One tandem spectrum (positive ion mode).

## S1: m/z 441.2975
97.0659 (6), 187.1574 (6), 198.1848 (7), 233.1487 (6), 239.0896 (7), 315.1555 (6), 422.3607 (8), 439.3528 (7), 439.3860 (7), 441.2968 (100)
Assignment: Ion formula probably C26H42NaO4+. Another ion of the same compound would help confirm this. Observed at 8.8 min.

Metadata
Sample origin: Homo sapiens
MS platform: maXis
Preparation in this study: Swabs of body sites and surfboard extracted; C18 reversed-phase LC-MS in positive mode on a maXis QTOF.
Material: skin swab: Foot
Method: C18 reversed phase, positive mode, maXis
Data set: Surferbiome Ireland
Keywords: surfer, american gut
MassIVE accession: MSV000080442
